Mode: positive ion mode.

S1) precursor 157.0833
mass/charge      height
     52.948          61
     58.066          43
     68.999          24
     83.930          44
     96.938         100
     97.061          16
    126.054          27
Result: Likely inorganic or metal-containing ion.

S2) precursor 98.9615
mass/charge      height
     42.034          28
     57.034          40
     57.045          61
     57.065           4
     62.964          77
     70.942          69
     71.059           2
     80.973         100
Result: Likely inorganic or metal-containing ion.

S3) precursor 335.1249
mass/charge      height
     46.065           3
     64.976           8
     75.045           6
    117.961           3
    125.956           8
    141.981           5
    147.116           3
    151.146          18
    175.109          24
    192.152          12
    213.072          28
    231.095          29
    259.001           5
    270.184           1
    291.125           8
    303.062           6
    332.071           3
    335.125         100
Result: By mass alone: 147.116 C11H15+, 75.045 C3H7O2+, 46.065 C2H8N+. No confident formula. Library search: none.

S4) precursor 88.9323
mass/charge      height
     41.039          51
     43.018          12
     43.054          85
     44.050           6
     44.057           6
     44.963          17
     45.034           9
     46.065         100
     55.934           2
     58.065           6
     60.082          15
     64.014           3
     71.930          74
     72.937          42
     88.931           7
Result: Likely iron adduct ion: FeHO2+.

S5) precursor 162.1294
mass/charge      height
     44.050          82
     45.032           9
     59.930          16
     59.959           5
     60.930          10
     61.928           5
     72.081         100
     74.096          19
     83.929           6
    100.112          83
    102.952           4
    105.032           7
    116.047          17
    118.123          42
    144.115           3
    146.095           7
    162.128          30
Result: By mass alone: 100.112 C6H14N+, 74.096 C4H12N+, 72.081 C4H10N+, 44.050 C2H6N+. No confident formula. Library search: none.

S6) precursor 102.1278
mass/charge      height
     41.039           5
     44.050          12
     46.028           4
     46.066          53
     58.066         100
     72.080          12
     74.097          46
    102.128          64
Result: [M+H]+ of C6H15N, probably Triethylamine, CCN(CC)CC. Class: Organonitrogen compounds.
Peak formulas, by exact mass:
- 41.039 = C3H5+
- 44.050 = C2H6N+
- 46.066 = C2H8N+
- 58.066 = C3H8N+
- 72.080 = C4H10N+
- 74.097 = C4H12N+
- 102.128 = C6H16N+ precursor
Chance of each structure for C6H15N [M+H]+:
- Triethylamine, CCN(CC)CC (80%)
- other (20%)

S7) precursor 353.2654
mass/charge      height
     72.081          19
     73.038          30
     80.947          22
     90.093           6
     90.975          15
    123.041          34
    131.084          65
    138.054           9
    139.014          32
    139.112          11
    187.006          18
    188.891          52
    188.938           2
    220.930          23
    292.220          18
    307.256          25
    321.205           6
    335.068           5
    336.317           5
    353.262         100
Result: By mass alone: 139.112 C9H15O+, 73.038 C2H5N2O+, 72.081 C4H10N+. No confident formula. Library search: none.

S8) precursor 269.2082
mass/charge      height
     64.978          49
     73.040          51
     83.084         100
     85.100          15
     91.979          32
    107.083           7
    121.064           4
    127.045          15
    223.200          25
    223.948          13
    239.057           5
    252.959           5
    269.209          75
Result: By mass alone: 85.100 C6H13+, 83.084 C6H11+. No confident formula. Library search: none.

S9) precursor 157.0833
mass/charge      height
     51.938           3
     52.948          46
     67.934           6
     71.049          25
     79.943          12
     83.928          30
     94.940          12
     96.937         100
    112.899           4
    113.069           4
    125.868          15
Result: Likely inorganic or metal-containing ion.

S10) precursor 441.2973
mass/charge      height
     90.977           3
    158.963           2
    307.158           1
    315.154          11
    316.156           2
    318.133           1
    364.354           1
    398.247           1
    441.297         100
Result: [M+Na]+ of C26H42O4; a weak lead is Diisononyl phthalate, CC(C)CCCCCCOC(=O)c1ccccc1C(=O)OCCCCCCC(C)C or something close to it. Class: Benzene and substituted derivatives.
Peak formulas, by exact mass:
- 315.154 = C17H24NaO4+
- 441.297 = C26H42NaO4+ precursor
Chance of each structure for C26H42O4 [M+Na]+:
- Diisononyl phthalate, CC(C)CCCCCCOC(=O)c1ccccc1C(=O)OCCCCCCC(C)C (70%)
- Bis(3,5,5-trimethylhexyl) phthalate, CC(CCOC(=O)c1ccccc1C(=O)OCCC(C)CC(C)(C)C)CC(C)(C)C (7%)
- Dinonyl phthalate, CCCCCCCCCOC(=O)c1ccccc1C(=O)OCCCCCCCCC (5%)
- bis(2,4-dimethylheptyl) benzene-1,2-dicarboxylate, CCCC(C)CC(C)COC(=O)c1ccccc1C(=O)OCC(C)CC(C)CCC (3%)
- other (15%)

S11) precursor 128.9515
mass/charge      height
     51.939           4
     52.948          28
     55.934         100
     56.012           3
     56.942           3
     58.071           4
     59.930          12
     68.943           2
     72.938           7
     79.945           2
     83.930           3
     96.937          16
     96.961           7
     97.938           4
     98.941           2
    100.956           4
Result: Likely inorganic or metal-containing ion.

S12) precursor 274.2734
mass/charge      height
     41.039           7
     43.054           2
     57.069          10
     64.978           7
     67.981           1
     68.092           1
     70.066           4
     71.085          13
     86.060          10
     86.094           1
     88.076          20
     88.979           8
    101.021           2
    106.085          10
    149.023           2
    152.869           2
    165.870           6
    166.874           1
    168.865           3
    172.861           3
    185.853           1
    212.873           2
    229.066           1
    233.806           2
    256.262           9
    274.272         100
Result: [M+H]+ of C16H35NO2; a weak lead is Lauryldiethanolamine, CCCCCCCCCCCCN(CCO)CCO or something close to it.
Peak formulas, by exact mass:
- 41.039 = C3H5+
- 43.054 = C3H7+
- 57.069 = C4H9+
- 70.066 = C4H8N+
- 71.085 = C5H11+
- 86.060 = C4H8NO+
- 88.076 = C4H10NO+
- 106.085 = C4H12NO2+
- 256.262 = C16H34NO+
- 274.272 = C16H36NO2+ precursor
Chance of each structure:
- Lauryldiethanolamine, CCCCCCCCCCCCN(CCO)CCO as [M+H]+ (58%)
- Palmitic acid, CCCCCCCCCCCCCCCC(=O)O as [M+NH4]+ (28%)
- other (14%)

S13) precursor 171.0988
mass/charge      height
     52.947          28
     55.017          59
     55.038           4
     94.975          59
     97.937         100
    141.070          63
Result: No confident formula. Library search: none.

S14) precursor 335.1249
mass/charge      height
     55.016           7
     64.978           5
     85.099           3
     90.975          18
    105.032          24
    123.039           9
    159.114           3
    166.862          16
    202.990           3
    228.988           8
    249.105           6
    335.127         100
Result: Best ion formula, uncertain: C19H20NaO4+.

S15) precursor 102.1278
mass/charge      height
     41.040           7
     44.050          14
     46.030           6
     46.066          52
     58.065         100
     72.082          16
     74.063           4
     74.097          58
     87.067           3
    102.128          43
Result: [M+H]+ of C6H15N, probably Triethylamine, CCN(CC)CC. Class: Organonitrogen compounds.
Peak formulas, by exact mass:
- 44.050 = C2H6N+
- 46.066 = C2H8N+
- 58.065 = C3H8N+
- 74.097 = C4H12N+
- 102.128 = C6H16N+ precursor
Chance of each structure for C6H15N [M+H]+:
- Triethylamine, CCN(CC)CC (80%)
- other (20%)

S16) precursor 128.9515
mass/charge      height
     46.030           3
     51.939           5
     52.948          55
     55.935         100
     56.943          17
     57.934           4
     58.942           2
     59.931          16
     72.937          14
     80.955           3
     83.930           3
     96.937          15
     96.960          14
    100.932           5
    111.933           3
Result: Likely inorganic or metal-containing ion.

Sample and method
Sample origin: Homo sapiens
Acquired on: 6545 Q-TOF LC/MS
Study: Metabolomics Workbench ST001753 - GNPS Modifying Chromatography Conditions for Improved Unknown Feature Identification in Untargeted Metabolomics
Keywords: GNPS
Repository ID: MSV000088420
